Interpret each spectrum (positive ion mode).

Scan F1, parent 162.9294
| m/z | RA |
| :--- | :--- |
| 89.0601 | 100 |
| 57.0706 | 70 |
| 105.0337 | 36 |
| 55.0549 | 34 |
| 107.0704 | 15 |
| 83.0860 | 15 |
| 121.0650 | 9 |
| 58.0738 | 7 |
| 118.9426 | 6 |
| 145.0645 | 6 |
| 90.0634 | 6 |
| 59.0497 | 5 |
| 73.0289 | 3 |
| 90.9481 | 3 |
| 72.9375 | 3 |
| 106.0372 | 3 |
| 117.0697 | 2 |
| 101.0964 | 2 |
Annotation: No confident formula. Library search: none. Observed at 2.8 min.

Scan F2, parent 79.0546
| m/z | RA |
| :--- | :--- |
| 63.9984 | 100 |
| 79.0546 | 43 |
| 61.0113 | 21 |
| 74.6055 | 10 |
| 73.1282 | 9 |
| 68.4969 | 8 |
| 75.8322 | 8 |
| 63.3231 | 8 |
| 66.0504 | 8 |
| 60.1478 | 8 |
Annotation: Tentative composition C6H7+. Possibly formed in the source. Observed at 3.9 min.

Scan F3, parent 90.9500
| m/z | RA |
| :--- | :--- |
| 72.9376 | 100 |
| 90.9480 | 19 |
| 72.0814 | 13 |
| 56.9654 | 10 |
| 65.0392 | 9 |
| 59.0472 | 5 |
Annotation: Likely inorganic or metal-containing ion. Confidence 0.80. Observed at 3.1 min.

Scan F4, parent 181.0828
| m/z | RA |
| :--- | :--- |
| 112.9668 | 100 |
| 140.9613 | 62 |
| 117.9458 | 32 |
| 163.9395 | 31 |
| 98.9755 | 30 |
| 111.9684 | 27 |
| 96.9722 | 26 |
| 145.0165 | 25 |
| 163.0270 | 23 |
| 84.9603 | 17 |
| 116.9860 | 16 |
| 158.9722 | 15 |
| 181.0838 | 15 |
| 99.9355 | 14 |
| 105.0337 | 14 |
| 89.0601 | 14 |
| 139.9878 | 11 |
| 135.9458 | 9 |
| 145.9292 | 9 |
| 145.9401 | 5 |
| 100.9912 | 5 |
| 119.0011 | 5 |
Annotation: Tentative composition C8H14NaO3+. Another ion of the same compound would help confirm this. Some main peaks are unassigned, so the spectrum may be mixed. Observed at 1.3 min.

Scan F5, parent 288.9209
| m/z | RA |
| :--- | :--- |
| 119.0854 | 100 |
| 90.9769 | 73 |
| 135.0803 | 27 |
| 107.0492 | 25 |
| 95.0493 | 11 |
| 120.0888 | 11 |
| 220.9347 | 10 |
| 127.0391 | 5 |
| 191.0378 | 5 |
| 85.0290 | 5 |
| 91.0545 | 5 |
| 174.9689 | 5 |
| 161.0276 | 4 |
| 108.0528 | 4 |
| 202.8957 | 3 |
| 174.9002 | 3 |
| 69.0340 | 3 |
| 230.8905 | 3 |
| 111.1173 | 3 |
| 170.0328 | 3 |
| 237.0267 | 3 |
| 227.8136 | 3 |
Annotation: Likely inorganic or metal-containing ion. A better scan would help confirm this. Confidence 0.69. Observed at 1.5 min.

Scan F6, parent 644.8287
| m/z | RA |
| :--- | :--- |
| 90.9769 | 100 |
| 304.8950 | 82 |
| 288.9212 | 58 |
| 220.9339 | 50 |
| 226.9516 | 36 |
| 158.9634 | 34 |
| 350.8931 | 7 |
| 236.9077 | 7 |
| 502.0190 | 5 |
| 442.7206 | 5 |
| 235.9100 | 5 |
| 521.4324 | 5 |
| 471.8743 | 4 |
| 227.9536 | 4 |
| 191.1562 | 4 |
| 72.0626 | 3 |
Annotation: Likely inorganic or metal-containing ion. Confidence 0.80. Observed at 1.2 min.

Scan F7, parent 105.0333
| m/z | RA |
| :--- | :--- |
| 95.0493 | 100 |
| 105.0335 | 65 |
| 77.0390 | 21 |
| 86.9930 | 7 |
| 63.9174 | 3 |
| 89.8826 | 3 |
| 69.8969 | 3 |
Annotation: C7H5O+; most likely C7H4O as [M+H]+. No structure assigned. Observed at 3.4 min.

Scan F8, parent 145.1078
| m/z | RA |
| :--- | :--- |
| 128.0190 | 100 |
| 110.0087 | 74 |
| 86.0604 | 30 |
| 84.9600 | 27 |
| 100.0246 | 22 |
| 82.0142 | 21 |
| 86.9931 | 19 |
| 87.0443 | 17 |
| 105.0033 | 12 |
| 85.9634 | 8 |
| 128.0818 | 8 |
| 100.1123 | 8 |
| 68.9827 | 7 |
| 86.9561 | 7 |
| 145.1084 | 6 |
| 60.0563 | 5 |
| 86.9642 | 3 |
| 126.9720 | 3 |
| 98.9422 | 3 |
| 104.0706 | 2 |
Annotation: Tentative composition C5H13N4O+. The call may need more than this one scan. Some main peaks are unassigned, so the spectrum may be mixed. Observed at 1.3 min.

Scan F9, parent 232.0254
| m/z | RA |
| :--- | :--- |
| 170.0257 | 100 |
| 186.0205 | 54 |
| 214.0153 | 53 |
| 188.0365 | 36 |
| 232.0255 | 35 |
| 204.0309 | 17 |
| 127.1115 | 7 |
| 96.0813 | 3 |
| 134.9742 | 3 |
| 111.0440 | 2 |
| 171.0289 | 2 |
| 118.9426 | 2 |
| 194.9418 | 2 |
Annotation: Neutral losses: H2O to 214.0153, CO to 204.0309, CO2 to 188.0365, CH2O2 to 186.0205. Ranked ion formulas (unconfirmed): C8H10NO5S+ 0.79. Top candidate: [M+H]+ of C8H9NO5S. Under C8H10NO5S+: peaks explained: 214.0153 C8H8NO4S+, 204.0309 C7H10NO4S+, 188.0365 C7H10NO3S+, 186.0205 C7H8NO3S+, 170.0257 C7H8NO2S+. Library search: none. Observed at 3.4 min.

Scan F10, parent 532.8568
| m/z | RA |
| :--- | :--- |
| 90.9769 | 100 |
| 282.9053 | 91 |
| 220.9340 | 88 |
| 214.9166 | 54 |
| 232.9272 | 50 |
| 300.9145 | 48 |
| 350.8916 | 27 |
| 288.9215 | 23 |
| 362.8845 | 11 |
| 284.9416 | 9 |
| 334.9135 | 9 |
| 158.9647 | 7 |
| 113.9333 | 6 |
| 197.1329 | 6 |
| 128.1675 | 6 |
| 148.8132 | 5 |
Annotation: Likely inorganic or metal-containing ion. Confidence 0.80. Observed at 1.2 min.

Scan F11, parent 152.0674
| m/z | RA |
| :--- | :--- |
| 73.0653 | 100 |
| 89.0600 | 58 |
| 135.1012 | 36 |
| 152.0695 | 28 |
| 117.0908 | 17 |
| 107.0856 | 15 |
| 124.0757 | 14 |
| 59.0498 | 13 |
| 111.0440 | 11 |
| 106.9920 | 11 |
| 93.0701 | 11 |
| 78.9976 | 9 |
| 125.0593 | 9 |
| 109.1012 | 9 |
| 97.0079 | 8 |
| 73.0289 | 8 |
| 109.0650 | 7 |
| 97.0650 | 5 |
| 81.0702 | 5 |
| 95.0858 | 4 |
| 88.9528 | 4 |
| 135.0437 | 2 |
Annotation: Tentative composition C6H11NNaO2+. Confidence 0.63. Observed at 1.6 min.
Assigned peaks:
152.0695 C6H11NNaO2+ (precursor)
111.0440 C6H7O2+ loss of H4NNa
97.0650 C6H9O+ loss of H2NNaO
89.0600 C4H9O2+ loss of C2H2NNa
81.0702 C6H9+ loss of H2NNaO2
73.0653 C4H9O+ loss of C2H2NNaO
73.0289 C3H5O2+ loss of C3H6NNa
59.0498 C3H7O+ loss of C3H4NNaO

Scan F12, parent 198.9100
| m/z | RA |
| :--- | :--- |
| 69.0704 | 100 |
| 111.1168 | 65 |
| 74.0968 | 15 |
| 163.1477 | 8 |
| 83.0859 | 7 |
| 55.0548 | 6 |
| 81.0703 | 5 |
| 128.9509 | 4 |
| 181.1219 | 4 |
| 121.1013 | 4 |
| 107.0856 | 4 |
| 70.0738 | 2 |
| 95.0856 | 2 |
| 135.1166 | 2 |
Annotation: No confident formula. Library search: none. Observed at 2.7 min.

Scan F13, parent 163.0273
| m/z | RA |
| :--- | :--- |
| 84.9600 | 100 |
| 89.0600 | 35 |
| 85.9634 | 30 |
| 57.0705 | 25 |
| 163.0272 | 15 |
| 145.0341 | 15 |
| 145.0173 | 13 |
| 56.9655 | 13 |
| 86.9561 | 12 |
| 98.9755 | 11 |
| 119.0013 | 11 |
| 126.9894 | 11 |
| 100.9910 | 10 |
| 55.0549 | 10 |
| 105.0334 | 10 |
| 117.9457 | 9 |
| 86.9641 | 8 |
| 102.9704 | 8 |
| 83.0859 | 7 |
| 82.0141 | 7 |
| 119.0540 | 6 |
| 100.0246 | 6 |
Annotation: Neutral losses: H2O to 145.0173. Small ions: 55.0549 C4H7+. No confident formula. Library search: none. Observed at 1.2 min.

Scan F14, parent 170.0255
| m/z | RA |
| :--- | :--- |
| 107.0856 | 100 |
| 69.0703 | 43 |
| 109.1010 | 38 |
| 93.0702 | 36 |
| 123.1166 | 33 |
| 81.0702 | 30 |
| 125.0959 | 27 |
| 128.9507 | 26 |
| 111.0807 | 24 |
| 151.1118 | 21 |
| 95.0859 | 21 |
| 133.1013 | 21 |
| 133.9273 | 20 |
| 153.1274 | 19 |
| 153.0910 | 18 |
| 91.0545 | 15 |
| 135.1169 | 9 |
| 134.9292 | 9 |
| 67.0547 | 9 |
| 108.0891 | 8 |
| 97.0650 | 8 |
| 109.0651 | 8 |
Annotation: Small ions: 91.0545 C7H7+, 67.0547 C5H7+. Often a marker: 91.0545 (benzyl or tropylium); isomers are possible. No confident formula. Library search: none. Observed at 3.4 min.

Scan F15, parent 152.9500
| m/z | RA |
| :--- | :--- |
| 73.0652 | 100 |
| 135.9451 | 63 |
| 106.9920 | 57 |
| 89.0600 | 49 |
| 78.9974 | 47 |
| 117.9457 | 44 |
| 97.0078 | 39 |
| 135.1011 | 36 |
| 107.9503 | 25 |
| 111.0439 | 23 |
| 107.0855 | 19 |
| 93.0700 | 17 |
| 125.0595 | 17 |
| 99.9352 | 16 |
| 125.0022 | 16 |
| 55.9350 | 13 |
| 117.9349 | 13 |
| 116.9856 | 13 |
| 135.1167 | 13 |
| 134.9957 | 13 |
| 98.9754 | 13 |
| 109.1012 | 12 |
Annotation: No confident formula. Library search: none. Observed at 1.4 min.

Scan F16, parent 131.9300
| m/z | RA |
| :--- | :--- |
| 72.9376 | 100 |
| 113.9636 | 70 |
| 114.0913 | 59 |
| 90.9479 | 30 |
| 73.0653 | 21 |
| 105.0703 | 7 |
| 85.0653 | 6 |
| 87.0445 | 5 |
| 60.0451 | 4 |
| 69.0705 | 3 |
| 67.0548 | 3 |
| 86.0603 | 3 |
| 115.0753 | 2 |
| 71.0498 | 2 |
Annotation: No confident formula. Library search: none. Observed at 3.2 min.

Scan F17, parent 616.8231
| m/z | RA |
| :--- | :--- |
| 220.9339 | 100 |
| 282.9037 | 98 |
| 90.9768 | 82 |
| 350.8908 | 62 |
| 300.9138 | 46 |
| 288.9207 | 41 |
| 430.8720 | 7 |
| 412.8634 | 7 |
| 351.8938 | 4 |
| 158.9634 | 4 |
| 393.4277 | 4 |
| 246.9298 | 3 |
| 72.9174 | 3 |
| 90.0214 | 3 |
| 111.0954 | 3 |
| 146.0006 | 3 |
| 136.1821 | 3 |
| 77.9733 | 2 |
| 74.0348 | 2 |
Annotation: Likely inorganic or metal-containing ion. Confidence 0.80. Observed at 1.2 min.

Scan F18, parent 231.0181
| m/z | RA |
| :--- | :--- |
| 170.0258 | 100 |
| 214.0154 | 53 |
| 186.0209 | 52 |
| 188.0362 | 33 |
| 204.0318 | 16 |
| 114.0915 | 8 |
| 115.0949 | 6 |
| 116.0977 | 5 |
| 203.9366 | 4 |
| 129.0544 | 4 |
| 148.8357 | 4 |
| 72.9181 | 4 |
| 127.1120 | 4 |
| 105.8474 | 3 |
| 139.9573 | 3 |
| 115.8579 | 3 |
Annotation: Ranked ion formulas (unconfirmed): C6H7N4O4S+ 0.12. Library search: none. Observed at 3.5 min.

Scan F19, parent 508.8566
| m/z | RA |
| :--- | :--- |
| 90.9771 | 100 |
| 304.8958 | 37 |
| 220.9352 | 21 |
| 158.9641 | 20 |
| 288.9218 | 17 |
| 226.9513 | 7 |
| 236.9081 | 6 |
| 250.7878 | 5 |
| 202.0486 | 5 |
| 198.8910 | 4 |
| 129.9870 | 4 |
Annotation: Likely inorganic or metal-containing ion. Confidence 0.80. Observed at 1.3 min.

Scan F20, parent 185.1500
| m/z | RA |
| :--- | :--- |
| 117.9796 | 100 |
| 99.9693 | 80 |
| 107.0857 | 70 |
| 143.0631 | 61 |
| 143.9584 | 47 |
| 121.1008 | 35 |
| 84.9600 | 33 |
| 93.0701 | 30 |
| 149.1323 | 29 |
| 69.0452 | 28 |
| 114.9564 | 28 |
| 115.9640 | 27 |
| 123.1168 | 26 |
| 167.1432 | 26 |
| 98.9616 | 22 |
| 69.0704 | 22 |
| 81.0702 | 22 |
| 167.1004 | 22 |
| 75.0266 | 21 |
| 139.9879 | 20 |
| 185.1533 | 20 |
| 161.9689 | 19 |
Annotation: No confident formula. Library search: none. Observed at 7.1 min.

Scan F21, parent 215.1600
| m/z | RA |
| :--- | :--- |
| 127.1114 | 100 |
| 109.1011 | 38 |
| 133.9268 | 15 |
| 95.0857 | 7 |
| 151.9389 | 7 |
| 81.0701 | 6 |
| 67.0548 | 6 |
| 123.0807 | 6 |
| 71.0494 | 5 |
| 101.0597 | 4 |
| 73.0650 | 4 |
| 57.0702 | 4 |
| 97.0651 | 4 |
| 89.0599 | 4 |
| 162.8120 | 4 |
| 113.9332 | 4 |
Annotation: Small ions: 67.0548 C5H7+. No confident formula. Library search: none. Observed at 2.9 min.

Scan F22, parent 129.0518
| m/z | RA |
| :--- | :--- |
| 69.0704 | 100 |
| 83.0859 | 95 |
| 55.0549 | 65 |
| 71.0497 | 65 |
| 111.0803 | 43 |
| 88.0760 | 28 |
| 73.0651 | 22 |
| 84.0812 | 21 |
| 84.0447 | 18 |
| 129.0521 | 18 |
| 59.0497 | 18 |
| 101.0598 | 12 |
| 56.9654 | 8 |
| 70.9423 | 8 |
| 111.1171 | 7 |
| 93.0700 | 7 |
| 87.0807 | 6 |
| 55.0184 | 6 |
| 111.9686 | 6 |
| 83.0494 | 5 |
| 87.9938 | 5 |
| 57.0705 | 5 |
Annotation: Small ions: 84.0447 C4H6NO+, 59.0497 C3H7O+, 57.0705 C4H9+. Often a marker: 84.0447 (glutamate or glutamine fragment); isomers are possible. No confident formula. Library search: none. Observed at 1.5 min.

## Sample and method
Organisms in the study include: Bacteria, Fungi
Acquired on: Q Exactive Plus
Study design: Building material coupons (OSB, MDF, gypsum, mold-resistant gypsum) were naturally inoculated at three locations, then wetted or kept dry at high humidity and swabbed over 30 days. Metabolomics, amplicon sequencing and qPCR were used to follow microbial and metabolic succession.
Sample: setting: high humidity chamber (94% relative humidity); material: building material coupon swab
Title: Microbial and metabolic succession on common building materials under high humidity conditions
